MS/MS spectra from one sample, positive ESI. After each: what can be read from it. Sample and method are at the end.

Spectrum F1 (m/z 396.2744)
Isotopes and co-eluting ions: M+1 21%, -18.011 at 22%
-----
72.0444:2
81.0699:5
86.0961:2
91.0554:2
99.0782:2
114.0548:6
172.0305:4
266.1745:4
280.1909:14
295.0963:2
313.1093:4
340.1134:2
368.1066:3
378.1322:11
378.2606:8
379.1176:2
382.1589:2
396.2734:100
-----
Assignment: Ion formula probably C22H38NO5+. Eluted at 7.9 min. CE 32.

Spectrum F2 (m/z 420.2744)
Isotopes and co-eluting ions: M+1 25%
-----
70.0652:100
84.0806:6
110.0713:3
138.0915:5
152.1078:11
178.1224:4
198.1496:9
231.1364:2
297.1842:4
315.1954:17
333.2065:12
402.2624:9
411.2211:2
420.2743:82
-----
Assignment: Ion formula probably C24H38NO5+. Confidence 0.83. Eluted at 7.9 min. CE 32.
Assigned peaks: m/z 70.0652 C4H8N+; m/z 84.0806 C5H10N+; m/z 138.0915 C8H12NO+; m/z 152.1078 C9H14NO+; m/z 178.1224 C11H16NO+; m/z 198.1496 C11H20NO2+; m/z 315.1954 C20H27O3+; m/z 333.2065 C20H29O4+; m/z 420.2743 C24H38NO5+ precursor

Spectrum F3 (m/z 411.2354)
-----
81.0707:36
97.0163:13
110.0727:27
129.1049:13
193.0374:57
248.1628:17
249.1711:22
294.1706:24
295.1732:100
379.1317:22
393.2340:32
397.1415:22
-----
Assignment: Ion formula probably C20H36NaO7+. This scan alone may not settle the call. The spectrum may be mixed. Eluted at 7.9 min. CE 32.

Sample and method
MS platform: Thermo Q Exactive HF-X Orbitrap
Study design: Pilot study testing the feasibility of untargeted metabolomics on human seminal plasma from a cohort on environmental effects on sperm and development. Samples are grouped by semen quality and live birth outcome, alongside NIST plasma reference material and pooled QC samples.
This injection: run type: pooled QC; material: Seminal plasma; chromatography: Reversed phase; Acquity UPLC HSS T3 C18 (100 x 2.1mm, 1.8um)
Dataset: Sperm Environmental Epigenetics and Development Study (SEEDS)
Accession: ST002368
